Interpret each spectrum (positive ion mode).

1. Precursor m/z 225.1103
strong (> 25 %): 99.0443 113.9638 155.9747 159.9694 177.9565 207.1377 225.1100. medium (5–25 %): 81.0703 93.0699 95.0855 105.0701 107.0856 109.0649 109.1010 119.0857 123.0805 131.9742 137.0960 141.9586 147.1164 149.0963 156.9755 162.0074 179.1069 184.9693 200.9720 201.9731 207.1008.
Ion formula probably C10H18NaO4+. The call may need more than this one scan. Eluted at 8.3 min.

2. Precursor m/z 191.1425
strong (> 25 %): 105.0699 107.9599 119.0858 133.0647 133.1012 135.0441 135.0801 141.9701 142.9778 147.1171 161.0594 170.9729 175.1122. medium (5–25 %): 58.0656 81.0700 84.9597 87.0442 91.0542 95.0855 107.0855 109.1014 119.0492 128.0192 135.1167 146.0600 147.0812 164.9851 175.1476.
The ion is C13H19O+. Estimated probability 0.97. Eluted at 8.4 min.
Assigned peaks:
- 175.1122 C12H15O+ (CH4 lost)
- 147.1171 C11H15+ (C2H4O lost)
- 147.0812 C10H11O+ (C3H8 lost)
- 133.0647 C9H9O+ (C4H10 lost)
- 119.0858 C9H11+ (C4H8O lost)
- 119.0492 C8H7O+ (C5H12 lost)
- 109.1014 C8H13+ (C5H6O lost)
- 107.0855 C8H11+ (C5H8O lost)
- 105.0699 C8H9+ (C5H10O lost)
- 95.0855 C7H11+ (C6H8O lost)
- 91.0542 C7H7+ (C6H12O lost)
- 81.0700 C6H9+ (C7H10O lost)

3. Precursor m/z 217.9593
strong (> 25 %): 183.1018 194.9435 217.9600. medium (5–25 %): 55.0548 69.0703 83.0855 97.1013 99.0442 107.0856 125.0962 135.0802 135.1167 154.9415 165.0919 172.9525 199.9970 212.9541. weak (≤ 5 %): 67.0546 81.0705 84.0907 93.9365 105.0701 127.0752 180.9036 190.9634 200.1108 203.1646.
Reads as inorganic or metal-containing ion. Estimated probability 0.80. Eluted at 8.4 min.

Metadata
Sample origin: Homo sapiens
Acquired on: Q Exactive
Clinical group: healthy
Material: feces
Extract: ethanol-water (9:1)
Method: C18 positive ESI, Q Exactive
Data set: Amerindians UrbanizationGradient
Keywords: feces, urine, skin, urban
MassIVE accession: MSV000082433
